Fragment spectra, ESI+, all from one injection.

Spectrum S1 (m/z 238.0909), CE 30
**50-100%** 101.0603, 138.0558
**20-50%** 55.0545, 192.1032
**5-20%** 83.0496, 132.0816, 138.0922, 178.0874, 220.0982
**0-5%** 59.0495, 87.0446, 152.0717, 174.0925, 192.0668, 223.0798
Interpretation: By mass alone: 138.0922 C8H12NO+, 138.0558 C7H8NO2+, 132.0816 C9H10N+, 101.0603 C5H9O2+, 83.0496 C5H7O+, 55.0545 C4H7+. Candidate ion formulas, none certain: C12H16NO2S+, score 0.32.

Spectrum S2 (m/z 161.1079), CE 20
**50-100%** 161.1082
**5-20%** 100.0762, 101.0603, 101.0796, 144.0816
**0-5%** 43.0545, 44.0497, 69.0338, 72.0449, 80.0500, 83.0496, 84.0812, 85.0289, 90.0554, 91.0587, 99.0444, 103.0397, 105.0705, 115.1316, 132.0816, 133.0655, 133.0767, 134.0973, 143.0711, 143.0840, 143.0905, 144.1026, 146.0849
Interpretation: Mass differences fit NH3 to 144.0816. Tentative composition C10H13N2+.

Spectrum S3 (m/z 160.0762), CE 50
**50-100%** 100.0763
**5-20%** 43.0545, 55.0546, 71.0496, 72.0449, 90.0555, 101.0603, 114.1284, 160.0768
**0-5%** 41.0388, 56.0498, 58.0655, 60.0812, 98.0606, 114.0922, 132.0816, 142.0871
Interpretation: Ion formula C10H10NO+; adduct and structure open. A better scan would help confirm this.

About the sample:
Acquired on: Thermo Orbitrap Exploris 480
Preparation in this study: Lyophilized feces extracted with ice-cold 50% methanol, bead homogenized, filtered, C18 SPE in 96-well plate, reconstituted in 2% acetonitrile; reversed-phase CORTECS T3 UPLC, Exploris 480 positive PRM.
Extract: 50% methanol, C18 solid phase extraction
Clinical group: healthy control
Material: feces
This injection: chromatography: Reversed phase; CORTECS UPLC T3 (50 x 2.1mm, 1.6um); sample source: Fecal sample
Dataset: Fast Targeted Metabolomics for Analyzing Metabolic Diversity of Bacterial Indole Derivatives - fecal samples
